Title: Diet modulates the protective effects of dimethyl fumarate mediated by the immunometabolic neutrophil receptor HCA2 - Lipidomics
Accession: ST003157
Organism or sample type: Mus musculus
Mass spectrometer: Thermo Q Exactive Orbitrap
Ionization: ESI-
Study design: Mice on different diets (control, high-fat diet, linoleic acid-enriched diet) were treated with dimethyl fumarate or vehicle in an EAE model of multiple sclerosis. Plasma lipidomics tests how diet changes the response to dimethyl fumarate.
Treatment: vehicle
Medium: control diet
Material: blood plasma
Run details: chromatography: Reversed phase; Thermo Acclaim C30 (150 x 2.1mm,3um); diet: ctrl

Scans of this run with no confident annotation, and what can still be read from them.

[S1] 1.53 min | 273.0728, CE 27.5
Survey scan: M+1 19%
[75.009:2050 [C2H3O3-],115.041:330,129.057:202,139.114:207,143.084:609 [C6H11N2O2-],145.051:253,155.110:214,157.099:10000 [C7H13N2O2-],171.079:1105 [C7H11N2O3-],185.094:1145 [C8H13N2O3- loss of C2O4],201.089:4143 [C8H13N2O4- loss of C2O3],215.067:633 [C8H11N2O5- loss of C2H2O2],273.073:2317 [C10H13N2O7- (precursor)]]
Identity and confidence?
Tentatively O=C(O)CN(CCN1CC(=O)OC(=O)C1)CC(=O)O (C10H14N2O7, [M-H]-). (p = 0.54).
Chance of each structure for C10H14N2O7 [M-H]-: O=C(O)CN(CCN1CC(=O)OC(=O)C1)CC(=O)O: 0.54; something else: 0.46

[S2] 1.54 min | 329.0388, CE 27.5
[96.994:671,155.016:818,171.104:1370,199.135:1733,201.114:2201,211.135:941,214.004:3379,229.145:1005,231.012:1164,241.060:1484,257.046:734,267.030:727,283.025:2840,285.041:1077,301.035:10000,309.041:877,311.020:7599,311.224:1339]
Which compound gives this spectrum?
Formula: undetermined. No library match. The spectrum may be mixed.

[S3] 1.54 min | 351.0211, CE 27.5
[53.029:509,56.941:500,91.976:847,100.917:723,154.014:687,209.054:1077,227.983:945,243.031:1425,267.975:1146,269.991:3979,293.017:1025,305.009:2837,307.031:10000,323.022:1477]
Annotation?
Precursor loses CO2 to 307.031. Tentative formulas, best first: C12H7N4O9- (score 0.46, explains 68%). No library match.

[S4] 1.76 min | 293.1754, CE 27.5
[91.976:3991,193.161:10000 [C13H21O-],221.155:5358 [C14H21O2- loss of C3H4O2],236.107:4854,249.187:6072 [C16H25O2- loss of CO2],275.078:2626,293.177:9128 [C17H25O4- (precursor)]]
Identity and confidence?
C17H25O4-; most likely C17H26O4 as [M-H]-. No structure assigned. (p = 0.78)

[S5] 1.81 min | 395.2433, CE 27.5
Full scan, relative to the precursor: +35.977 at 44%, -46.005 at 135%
[56.962:1195,59.014:10000 [C2H3O2-],78.992:1316,85.082:1388,91.977:2581,101.036:1351,177.077:2452 [C7H13O5-],212.868:1683,274.918:1903,277.181:3716 [C17H25O3-],395.245:7520 [C22H35O6- (precursor)]]
Annotation?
Ion formula C22H35O6-; adduct and structure open. A better scan would help confirm this. (p = 0.98)

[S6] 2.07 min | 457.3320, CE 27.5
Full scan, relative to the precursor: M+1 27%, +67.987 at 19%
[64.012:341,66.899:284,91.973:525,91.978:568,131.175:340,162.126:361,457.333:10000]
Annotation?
Tentative composition C29H45O4-.

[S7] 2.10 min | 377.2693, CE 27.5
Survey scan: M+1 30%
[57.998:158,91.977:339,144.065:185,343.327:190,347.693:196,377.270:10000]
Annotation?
Tentative composition C23H37O4-.

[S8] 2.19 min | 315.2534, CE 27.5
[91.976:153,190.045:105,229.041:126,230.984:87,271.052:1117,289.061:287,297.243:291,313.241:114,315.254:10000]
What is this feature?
C18H35O4-; most likely C18H36O4 as [M-H]-. No structure assigned. The spectrum may be mixed.
